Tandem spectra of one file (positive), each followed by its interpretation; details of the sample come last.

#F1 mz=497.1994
abundant: m/z 497.2002 [C22H34NaO11+ (precursor)]
low abundance: m/z 289.0526 [C9H14NaO9+]	453.2084 [C21H34NaO9+ (CO2 lost)]	301.1643 [C15H25O6+ (C7H9NaO5 lost)]	411.2001 [C19H32NaO8+ (C3H2O3 lost)]	109.1015 [C8H13+]	107.0493 [C7H7O+]	81.0342 [C5H5O+]	81.0706 [C6H9+]	245.0646	231.1364 [C13H20NaO2+]	55.0550 [C4H7+]	98.9760	479.1238
What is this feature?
Ion formula probably C22H34NaO11+. Energy setting: 27.5.

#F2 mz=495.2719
abundant: m/z 495.2713 [C28H40NaO6+ (precursor)]
low abundance: m/z 67.0550 [C5H7+]	79.0548 [C6H7+]	95.0861 [C7H11+]	217.1429 [C11H21O4+]	81.0705 [C6H9+]	93.0705 [C7H9+]	107.0857 [C8H11+]	237.1457 [C12H22NaO3+]	55.0551 [C4H7+]	69.0706 [C5H9+]	104.1073	83.0862 [C6H11+]	261.2217 [C18H29O+]
Annotation?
Ion formula probably C28H40NaO6+. Energy setting: 27.5.

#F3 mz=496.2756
abundant: m/z 81.0706 [C6H9+]	85.0290 [C4H5O2+]	145.0495 [C6H9O4+]
less abundant: m/z 137.1326 [C10H17+]	95.0861 [C7H11+]	127.0391 [C6H7O3+]	163.0602 [C6H11O5+]	97.0289 [C5H5O2+]	69.0343 [C4H5O+]
low abundance: m/z 79.0549 [C6H7+]	213.1274 [C15H17O+]	61.0293 [C2H5O2+]	109.0289 [C6H5O2+]	67.0550 [C5H7+]
Identity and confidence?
Tentatively Jasminoside N, CC(C)=CCCC(C)=CCOC1OC(COC2OC(CO)C(O)C(O)C2O)C(O)C(O)C1O or a related isomer (C22H38O11, [M+NH4]+). Class: Prenol lipids. Energy setting: 27.5.
Possible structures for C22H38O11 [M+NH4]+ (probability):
- Jasminoside N, CC(C)=CCCC(C)=CCOC1OC(COC2OC(CO)C(O)C(O)C2O)C(O)C(O)C1O 12%
- C=CC(C)(CCC=C(C)C)OC1OC(CO)C(OC2OC(CO)C(O)C(O)C2O)C(O)C1O 9%
- CC(C)=CCCC(C)=CCOC1OC(CO)C(OC2OC(CO)C(O)C(O)C2O)C(O)C1O 6%
- C=CC(C)(CCC=C(C)C)OC1OC(COC2OC(CO)C(O)C(O)C2O)C(O)C(O)C1O (in silico) 3%
- none of these 70%

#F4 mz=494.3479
abundant: m/z 283.2055
less abundant: m/z 135.1169 [C10H15+]	301.2161 [C20H29O2+ (C8H19NO4 lost)]	265.1950 [C20H25+]	107.0859 [C8H11+]	93.0704 [C7H9+]	199.1482 [C15H19+]	255.2109 [C19H27+]	121.1015 [C9H13+]	195.1170 [C15H15+]	157.1013 [C12H13+]	105.0704 [C8H9+]	143.0857 [C11H11+]	95.0860 [C7H11+]
Annotation?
Ion formula probably C28H48NO6+. Energy setting: 27.5.
Possible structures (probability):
- CC(O)CC(=O)OC1CCC2(C)C3CCC(=CC(=O)OCCN(C)C)C(C)C3C(O)CC2C1(C)C as [M+H]+ 10%
- Asbestinine 2, CCCC(=O)OC1C(C)CC2C(C)COC3(C)C(OC(=O)CCC)CC=C(C)CC4OC3C2C41 as [M+NH4]+ 8%
- none of these 82%

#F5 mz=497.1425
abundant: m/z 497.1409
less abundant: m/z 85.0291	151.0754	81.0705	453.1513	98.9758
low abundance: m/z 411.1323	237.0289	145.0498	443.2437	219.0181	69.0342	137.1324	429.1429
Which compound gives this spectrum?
Fragments with one fitting formula: 145.0498 C6H9O4+, 137.1324 C10H17+. Energy setting: 27.5.

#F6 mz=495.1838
abundant: m/z 495.1833 [C22H32NaO11+ (precursor)]
less abundant: m/z 451.1935 [C21H32NaO9+ (CO2 lost)]
low abundance: m/z 247.1308 [C13H20NaO3+]	271.0430 [C9H12NaO8+]	409.1823 [C19H30NaO8+ (C3H2O3 lost)]	85.0290 [C4H5O2+]	81.0706 [C6H9+]	213.1270 [C15H17O+]	191.1062 [C12H15O2+]	123.0445 [C7H7O2+]	151.0754 [C9H11O2+]	95.0862 [C7H11+]	93.0708 [C7H9+]	435.1702
Best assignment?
C22H32NaO11+; most likely C22H32O11 as [M+Na]+. No structure assigned. Energy setting: 27.5.

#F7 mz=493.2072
abundant: m/z 219.1016 [C13H15O3+]
less abundant: m/z 189.0910 [C12H13O2+]	174.0676 [C11H10O2+•]
low abundance: m/z 449.1552	201.0911 [C13H13O2+]	131.0857 [C10H11+]	159.0804 [C11H11O+]	129.0701 [C10H9+]	141.0697 [C11H9+]
What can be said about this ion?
Tentatively Schizandriside, COc1cc(C2c3cc(O)c(OC)cc3CC(CO)C2COC2OCC(O)C(O)C2O)ccc1O or a related isomer (C25H32O10, [M+H]+). Class: Lignan glycosides. Energy setting: 27.5.

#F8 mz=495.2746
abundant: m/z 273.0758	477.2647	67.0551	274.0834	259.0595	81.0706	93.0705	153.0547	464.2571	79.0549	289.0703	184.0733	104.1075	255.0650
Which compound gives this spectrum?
Neutral losses: H2O to 477.2647. Fragments with one fitting formula: 153.0547 C8H9O3+, 104.1075 C5H14NO+. Often a marker: 104.1075 (choline); isomers are possible. Energy setting: 27.5.

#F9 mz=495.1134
abundant: m/z 167.0339 [C8H7O4+]
less abundant: m/z 209.0445 [C10H9O5+]	195.0289 [C9H7O5+]
low abundance: m/z 157.0496 [C7H9O4+]	152.0105	85.0291 [C4H5O2+]	65.0394 [C5H5+]	275.0547 [C14H11O6+]
Which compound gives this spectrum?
Tentatively COc1cc(C(=O)OCC2OC3c4c(cc(O)c(OC)c4O)C(=O)OC3C(O)C2O)cc(O)c1O or a related isomer (C22H22O13, [M+H]+). Energy setting: 27.5.

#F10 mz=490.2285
abundant: m/z 123.0443 [C7H7O2+]	207.1380 [C13H19O2+]
less abundant: m/z 147.0441 [C9H7O2+]	231.1380 [C15H19O2+]	85.0291 [C4H5O2+]	249.1486 [C15H21O3+]	165.0547 [C9H9O3+]	273.1485	127.0392 [C6H7O3+]	315.1584 [C19H23O4+ (C3H13NO7 lost)]	87.0082 [C3H3O3+]	69.0343 [C4H5O+]	105.0187 [C3H5O4+]	81.0342 [C5H5O+]
What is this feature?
C22H36NO11+; most likely C22H32O11 as [M+NH4]+. No structure assigned. Energy setting: 27.5.

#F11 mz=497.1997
abundant: m/z 497.1997 [C22H34NaO11+ (precursor)]
less abundant: m/z 453.2097 [C21H34NaO9+ (CO2 lost)]	411.1991 [C19H32NaO8+ (C3H2O3 lost)]
low abundance: m/z 249.1462 [C13H22NaO3+]	137.0597 [C8H9O2+]	169.0491 [C8H9O4+]	81.0707 [C6H9+]	85.0293 [C4H5O2+]	153.1278 [C10H17O+]	454.2119
Identity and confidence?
C22H34NaO11+; most likely C22H34O11 as [M+Na]+. No structure assigned. Energy setting: 27.5.

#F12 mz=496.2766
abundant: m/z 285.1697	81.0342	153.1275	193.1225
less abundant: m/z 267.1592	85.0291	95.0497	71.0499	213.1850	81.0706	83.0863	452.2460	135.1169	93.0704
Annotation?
Fragments with one fitting formula: 153.1275 C10H17O+, 135.1169 C10H15+, 95.0497 C6H7O+, 93.0704 C7H9+. Energy setting: 27.5.

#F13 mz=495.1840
abundant: m/z 495.1840 [C22H32NaO11+ (precursor)]	451.1944 [C21H32NaO9+ (CO2 lost)]
less abundant: m/z 409.1835 [C19H30NaO8+ (C3H2O3 lost)]	247.1309 [C13H20NaO3+]
low abundance: m/z 275.1258 [C14H20NaO4+]	391.1719 [C19H28NaO7+ (C3H4O4 lost)]	119.0857 [C9H11+]	85.0290 [C4H5O2+]	93.0707 [C7H9+]	105.0187 [C3H5O4+]	81.0705 [C6H9+]	105.0705 [C8H9+]	147.0803 [C10H11O+]	176.1515
What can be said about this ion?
C22H32NaO11+; most likely C22H32O11 as [M+Na]+. No structure assigned. Energy setting: 27.5.

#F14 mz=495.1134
abundant: m/z 167.0338 [C8H7O4+]
low abundance: m/z 157.0495 [C7H9O4+]	181.0495 [C9H9O4+]	209.0444 [C10H9O5+]	275.0548 [C14H11O6+]	152.0105	293.0652 [C14H13O7+]
Best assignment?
Tentatively COc1cc(C(=O)OCC2OC3c4c(cc(O)c(OC)c4O)C(=O)OC3C(O)C2O)cc(O)c1O or a related isomer (C22H22O13, [M+H]+). Energy setting: 27.5.

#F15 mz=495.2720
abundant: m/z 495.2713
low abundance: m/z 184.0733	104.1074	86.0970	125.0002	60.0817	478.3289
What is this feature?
Fragments with one fitting formula: 104.1074 C5H14NO+, 86.0970 C5H12N+. Often a marker: 104.1074 (choline); isomers are possible. Energy setting: 27.5.

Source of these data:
Study organism: Ardisia japonica
Mass spectrometer: Q Exactive
Project: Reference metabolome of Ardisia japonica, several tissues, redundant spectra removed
